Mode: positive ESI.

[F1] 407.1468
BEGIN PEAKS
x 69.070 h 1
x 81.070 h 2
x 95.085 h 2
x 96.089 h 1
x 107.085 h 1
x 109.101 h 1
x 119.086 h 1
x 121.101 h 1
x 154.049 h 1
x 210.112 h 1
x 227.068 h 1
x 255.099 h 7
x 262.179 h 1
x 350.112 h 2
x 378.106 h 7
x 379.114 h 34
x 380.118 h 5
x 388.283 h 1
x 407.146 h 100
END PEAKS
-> Tentative composition C22H24NaO6+. Another ion of the same compound would help confirm this. (p = 0.59). It comes off at 334 s.
Peak assignments: 81.070 C6H9+ | 95.085 C7H11+ | 255.099 C14H16NaO3+ | 378.106 C20H19NaO6+• | 379.114 C20H20NaO6+ loss of C2H4 | 407.146 C22H24NaO6+ (precursor)

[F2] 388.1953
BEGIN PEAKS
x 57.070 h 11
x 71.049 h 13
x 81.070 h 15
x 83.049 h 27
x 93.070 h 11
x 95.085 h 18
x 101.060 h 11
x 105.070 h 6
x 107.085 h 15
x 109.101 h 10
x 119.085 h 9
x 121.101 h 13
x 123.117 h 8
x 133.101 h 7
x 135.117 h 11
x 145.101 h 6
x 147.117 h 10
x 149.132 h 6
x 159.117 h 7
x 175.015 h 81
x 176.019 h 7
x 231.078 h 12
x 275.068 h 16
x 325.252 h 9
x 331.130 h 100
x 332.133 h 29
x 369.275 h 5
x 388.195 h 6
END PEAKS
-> Tentative composition C21H27N2O5+. The selected precursor is its M+1 isotope peak. It comes off at 340 s.

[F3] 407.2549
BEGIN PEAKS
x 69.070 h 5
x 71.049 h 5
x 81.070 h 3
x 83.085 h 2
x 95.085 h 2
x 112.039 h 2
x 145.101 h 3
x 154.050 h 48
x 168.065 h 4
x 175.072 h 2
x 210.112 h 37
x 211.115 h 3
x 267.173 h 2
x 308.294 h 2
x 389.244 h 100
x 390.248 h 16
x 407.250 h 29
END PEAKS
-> Composition C25H36NaO3+; not identified further. Another ion of the same compound would help confirm this. It comes off at 464 s.

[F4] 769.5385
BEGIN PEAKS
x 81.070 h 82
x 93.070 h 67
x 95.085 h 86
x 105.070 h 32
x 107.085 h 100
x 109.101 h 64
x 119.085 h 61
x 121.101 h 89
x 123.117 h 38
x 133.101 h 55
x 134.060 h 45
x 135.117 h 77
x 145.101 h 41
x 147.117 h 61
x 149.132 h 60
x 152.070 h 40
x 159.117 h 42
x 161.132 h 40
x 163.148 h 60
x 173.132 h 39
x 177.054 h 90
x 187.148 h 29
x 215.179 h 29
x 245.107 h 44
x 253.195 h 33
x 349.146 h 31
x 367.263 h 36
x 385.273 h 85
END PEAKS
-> The ion at 385.273 would be the monomer if this is a proton-bound dimer. By mass alone: 173.132 C13H17+, 163.148 C12H19+, 161.132 C12H17+, 159.117 C12H15+, 152.070 C8H10NO2+, 149.132 C11H17+, 147.117 C11H15+, 145.101 C11H13+, 135.117 C10H15+, 133.101 C10H13+, 123.117 C9H15+, 119.085 C9H11+, 109.101 C8H13+, 107.085 C8H11+, 105.070 C8H9+, 95.085 C7H11+, 93.070 C7H9+, 81.070 C6H9+. Formula: undetermined. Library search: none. It comes off at 335 s.

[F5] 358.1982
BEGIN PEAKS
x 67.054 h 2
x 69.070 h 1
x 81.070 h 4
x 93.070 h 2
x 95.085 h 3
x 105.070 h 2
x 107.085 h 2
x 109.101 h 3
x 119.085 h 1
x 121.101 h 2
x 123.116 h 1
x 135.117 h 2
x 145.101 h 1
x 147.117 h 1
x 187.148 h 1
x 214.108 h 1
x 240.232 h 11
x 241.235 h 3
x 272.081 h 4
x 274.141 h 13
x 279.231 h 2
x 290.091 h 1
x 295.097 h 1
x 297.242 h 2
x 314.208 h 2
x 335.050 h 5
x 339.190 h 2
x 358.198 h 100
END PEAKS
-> Tentative composition C19H29NNaO4+. (p = 0.59). It comes off at 326 s.
Peak assignments: 67.054 C5H7+ | 69.070 C5H9+ | 81.070 C6H9+ | 93.070 C7H9+ | 95.085 C7H11+ | 105.070 C8H9+ | 107.085 C8H11+ | 109.101 C8H13+ | 119.085 C9H11+ | 123.116 C9H15+ | 135.117 C10H15+ | 145.101 C11H13+ | 147.117 C11H15+ | 187.148 C14H19+ | 214.108 C10H16NO4+ | 274.141 C14H21NNaO3+ loss of C5H8O | 314.208 C18H29NNaO2+ loss of CO2 | 358.198 C19H29NNaO4+ (precursor)

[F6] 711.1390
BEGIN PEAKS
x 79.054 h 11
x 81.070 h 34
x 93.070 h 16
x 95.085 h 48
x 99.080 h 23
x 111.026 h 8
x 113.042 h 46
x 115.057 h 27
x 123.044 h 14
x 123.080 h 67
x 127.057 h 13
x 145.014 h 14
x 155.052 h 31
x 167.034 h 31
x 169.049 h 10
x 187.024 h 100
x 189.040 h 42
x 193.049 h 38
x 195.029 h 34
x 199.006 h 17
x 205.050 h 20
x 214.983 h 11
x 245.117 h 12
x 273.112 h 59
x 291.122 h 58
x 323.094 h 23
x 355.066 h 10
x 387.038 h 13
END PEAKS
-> By mass alone: 169.049 C8H9O4+, 123.080 C8H11O+, 123.044 C7H7O2+, 99.080 C6H11O+, 95.085 C7H11+, 93.070 C7H9+, 81.070 C6H9+, 79.054 C6H7+. Formula: undetermined. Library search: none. It comes off at 369 s.

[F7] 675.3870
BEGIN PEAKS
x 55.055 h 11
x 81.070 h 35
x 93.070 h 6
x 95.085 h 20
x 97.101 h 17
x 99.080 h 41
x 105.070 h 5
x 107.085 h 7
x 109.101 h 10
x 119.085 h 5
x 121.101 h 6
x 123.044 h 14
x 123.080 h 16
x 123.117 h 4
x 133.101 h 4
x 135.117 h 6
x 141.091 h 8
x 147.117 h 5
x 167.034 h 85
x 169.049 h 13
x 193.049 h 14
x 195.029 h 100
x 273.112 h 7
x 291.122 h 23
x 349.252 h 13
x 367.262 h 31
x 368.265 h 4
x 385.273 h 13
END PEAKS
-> By mass alone: 169.049 C8H9O4+, 147.117 C11H15+, 141.091 C8H13O2+, 135.117 C10H15+, 123.080 C8H11O+, 123.044 C7H7O2+, 119.085 C9H11+, 109.101 C8H13+, 107.085 C8H11+, 99.080 C6H11O+, 97.101 C7H13+, 95.085 C7H11+, 93.070 C7H9+, 81.070 C6H9+, 55.055 C4H7+. Tentative formulas, best first: C41H55O8+, score 0.31; C34H60O11P+, score 0.15. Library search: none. It comes off at 389 s.

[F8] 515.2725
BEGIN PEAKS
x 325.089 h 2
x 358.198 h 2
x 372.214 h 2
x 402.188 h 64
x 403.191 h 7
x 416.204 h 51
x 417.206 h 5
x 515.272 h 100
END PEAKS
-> Tentative formulas, best first: C26H40N2NaO7+, score 0.12. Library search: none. It comes off at 334 s.

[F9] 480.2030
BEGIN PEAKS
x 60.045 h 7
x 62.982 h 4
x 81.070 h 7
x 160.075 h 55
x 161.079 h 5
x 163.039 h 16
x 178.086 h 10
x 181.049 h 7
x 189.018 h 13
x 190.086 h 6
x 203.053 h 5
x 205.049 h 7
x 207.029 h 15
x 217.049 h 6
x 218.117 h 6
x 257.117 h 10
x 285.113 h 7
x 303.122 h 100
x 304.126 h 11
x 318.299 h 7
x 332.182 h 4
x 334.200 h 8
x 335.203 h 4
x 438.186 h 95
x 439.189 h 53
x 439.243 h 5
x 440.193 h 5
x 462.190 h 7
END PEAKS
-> By mass alone: 81.070 C6H9+, 60.045 C2H6NO+. Formula: undetermined. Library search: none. It comes off at 335 s.

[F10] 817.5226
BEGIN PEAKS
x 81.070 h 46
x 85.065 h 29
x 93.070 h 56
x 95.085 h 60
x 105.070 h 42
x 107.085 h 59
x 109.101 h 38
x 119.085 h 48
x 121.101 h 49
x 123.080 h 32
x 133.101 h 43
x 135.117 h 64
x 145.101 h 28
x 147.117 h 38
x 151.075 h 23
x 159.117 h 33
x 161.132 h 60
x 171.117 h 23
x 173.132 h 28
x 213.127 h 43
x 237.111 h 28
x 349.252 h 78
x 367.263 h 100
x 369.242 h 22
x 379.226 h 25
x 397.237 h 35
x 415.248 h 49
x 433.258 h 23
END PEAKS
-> By mass alone: 173.132 C13H17+, 171.117 C13H15+, 161.132 C12H17+, 159.117 C12H15+, 147.117 C11H15+, 145.101 C11H13+, 135.117 C10H15+, 133.101 C10H13+, 123.080 C8H11O+, 119.085 C9H11+, 109.101 C8H13+, 107.085 C8H11+, 105.070 C8H9+, 95.085 C7H11+, 93.070 C7H9+, 85.065 C5H9O+, 81.070 C6H9+. Formula: undetermined. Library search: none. It comes off at 437 s.

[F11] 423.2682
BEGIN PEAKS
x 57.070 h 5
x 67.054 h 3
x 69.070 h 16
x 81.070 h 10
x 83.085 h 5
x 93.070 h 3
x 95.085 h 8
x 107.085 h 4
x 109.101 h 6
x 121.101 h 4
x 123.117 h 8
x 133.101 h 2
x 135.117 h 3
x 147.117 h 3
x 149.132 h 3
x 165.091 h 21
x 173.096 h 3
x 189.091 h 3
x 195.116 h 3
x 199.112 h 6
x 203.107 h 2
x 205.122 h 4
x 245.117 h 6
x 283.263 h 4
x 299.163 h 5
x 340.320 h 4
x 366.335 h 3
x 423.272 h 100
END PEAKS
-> By mass alone: 149.132 C11H17+, 147.117 C11H15+, 135.117 C10H15+, 133.101 C10H13+, 123.117 C9H15+, 109.101 C8H13+, 107.085 C8H11+, 95.085 C7H11+, 93.070 C7H9+, 83.085 C6H11+, 81.070 C6H9+, 69.070 C5H9+, 67.054 C5H7+, 57.070 C4H9+. Formula: undetermined. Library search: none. It comes off at 495 s.

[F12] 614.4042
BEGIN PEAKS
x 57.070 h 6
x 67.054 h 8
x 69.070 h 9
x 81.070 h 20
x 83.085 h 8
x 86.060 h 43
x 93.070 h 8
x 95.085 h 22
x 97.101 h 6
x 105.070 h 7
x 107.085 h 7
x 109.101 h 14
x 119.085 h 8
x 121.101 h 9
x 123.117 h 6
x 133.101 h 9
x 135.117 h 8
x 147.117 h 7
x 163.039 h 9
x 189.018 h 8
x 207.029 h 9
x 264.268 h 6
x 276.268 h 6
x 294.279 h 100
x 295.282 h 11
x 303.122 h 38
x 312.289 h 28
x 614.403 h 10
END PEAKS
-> Tentative composition C36H56NO7+. (p = 0.76). It comes off at 444 s.
Peak assignments: 57.070 C4H9+ | 67.054 C5H7+ | 69.070 C5H9+ | 81.070 C6H9+ | 83.085 C6H11+ | 86.060 C4H8NO+ | 93.070 C7H9+ | 95.085 C7H11+ | 97.101 C7H13+ | 105.070 C8H9+ | 107.085 C8H11+ | 109.101 C8H13+ | 119.085 C9H11+ | 123.117 C9H15+ | 133.101 C10H13+ | 135.117 C10H15+ | 147.117 C11H15+ | 163.039 C9H7O3+ | 207.029 C10H7O5+ | 264.268 C18H34N+ | 276.268 C19H34N+ | 294.279 C19H36NO+ | 303.122 C17H19O5+ | 312.289 C19H38NO2+ | 614.403 C36H56NO7+ (precursor)

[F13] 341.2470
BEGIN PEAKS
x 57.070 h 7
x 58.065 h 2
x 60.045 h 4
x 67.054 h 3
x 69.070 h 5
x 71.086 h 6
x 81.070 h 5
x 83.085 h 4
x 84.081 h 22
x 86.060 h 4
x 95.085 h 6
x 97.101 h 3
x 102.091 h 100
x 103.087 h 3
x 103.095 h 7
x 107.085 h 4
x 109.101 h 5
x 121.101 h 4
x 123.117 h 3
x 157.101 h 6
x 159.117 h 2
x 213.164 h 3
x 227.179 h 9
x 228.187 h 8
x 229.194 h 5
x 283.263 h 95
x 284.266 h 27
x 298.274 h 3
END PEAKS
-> By mass alone: 157.101 C12H13+, 102.091 C5H12NO+, 95.085 C7H11+, 84.081 C5H10N+, 71.086 C5H11+, 57.070 C4H9+. Possible markers: 84.081 (lysine or pipecolate immonium). Formula: undetermined. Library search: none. It comes off at 438 s.

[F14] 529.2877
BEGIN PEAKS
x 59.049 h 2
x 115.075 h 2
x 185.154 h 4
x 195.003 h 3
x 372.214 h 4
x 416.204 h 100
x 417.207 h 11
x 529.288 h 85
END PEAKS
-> C27H42N2NaO7+; most likely C27H42N2O7 as [M+Na]+. No structure assigned. Class: Carboxylic acids and derivatives. Another ion of the same compound would help confirm this. (p = 0.87). It comes off at 349 s.
Peak assignments: 416.204 C21H31NNaO6+ | 529.288 C27H42N2NaO7+ (precursor)

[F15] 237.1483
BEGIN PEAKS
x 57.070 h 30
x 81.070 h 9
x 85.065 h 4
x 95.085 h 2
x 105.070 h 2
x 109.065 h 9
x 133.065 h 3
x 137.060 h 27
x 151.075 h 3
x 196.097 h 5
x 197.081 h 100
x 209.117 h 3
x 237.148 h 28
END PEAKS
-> Composition C14H21O3+; not identified further. Much of the strong signal is not assigned to this ion. It comes off at 374 s.

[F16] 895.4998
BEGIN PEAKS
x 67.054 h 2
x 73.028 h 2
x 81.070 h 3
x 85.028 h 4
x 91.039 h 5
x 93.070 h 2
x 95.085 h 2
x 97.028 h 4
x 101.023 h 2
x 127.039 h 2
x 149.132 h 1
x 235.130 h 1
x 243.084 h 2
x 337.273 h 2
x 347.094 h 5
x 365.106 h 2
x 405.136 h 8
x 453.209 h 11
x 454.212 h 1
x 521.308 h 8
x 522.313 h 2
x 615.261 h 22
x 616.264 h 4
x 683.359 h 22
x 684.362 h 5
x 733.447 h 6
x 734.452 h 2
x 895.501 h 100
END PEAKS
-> Tentative composition C42H75N2O18+. Another ion of the same compound would help confirm this. (p = 0.53). It comes off at 453 s.
Peak assignments: 67.054 C5H7+ | 73.028 C3H5O2+ | 81.070 C6H9+ | 85.028 C4H5O2+ | 91.039 C3H7O3+ | 93.070 C7H9+ | 95.085 C7H11+ | 97.028 C5H5O2+ | 101.023 C4H5O3+ | 127.039 C6H7O3+ | 149.132 C11H17+ | 337.273 C21H37O3+ | 347.094 C24H13NO2+• | 521.308 C24H45N2O10+ | 615.261 C24H43N2O16+ | 683.359 C30H55N2O15+ | 733.447 C36H65N2O13+ | 895.501 C42H75N2O18+ (precursor)

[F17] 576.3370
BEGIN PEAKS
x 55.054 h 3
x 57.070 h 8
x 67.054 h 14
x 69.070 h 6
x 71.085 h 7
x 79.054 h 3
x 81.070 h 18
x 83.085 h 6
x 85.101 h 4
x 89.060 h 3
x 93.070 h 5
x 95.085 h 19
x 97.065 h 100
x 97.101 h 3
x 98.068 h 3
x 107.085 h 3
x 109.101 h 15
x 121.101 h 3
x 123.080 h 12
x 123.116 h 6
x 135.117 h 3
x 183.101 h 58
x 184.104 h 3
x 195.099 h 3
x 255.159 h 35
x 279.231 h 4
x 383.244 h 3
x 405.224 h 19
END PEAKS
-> Tentative composition C28H50NO11+. (p = 0.61). It comes off at 421 s.
Peak assignments: 57.070 C4H9+ | 67.054 C5H7+ | 69.070 C5H9+ | 71.085 C5H11+ | 81.070 C6H9+ | 83.085 C6H11+ | 85.101 C6H13+ | 93.070 C7H9+ | 95.085 C7H11+ | 97.065 C6H9O+ | 109.101 C8H13+ | 123.080 C8H11O+ | 123.116 C9H15+ | 183.101 C10H15O3+ | 255.159 C14H23O4+ | 279.231 C18H31O2+

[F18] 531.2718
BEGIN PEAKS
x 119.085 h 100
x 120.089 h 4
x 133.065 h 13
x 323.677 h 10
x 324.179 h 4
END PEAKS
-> Tentative composition C28H44KO7+. Another ion of the same compound would help confirm this. (p = 0.63). It comes off at 346 s.
Peak assignments: 119.085 C9H11+ | 133.065 C9H9O+

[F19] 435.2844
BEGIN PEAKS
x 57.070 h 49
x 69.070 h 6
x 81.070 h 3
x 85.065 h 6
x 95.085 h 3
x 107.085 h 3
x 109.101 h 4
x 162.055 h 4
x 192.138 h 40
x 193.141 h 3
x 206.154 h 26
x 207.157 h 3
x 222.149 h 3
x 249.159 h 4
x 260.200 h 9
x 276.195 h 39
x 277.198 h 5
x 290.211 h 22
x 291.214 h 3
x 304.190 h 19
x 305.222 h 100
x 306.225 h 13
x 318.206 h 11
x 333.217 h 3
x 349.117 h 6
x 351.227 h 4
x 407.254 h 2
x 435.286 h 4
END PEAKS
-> Tentative composition C24H39N2O5+. A better scan would help confirm this. (p = 0.72). It comes off at 324 s.
Peak assignments: 57.070 C4H9+ | 69.070 C5H9+ | 85.065 C5H9O+ | 162.055 C9H8NO2+ | 192.138 C12H18NO+ | 206.154 C13H20NO+ | 260.200 C17H26NO+ | 276.195 C17H26NO2+ | 290.211 C18H28NO2+ | 304.190 C18H26NO3+ | 305.222 C18H29N2O2+ | 318.206 C19H28NO3+ | 435.286 C24H39N2O5+ (precursor)

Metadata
Organism or sample type: Alternaria
Mass spectrometer: Q Exactive
Method: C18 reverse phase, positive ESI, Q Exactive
Time: 3 weeks
Material: fungal culture extract
Extract: ethyl acetate
Data set: Chemical and Genetic Fungal Diversity
Keywords: LCMS, ALTERNARIA
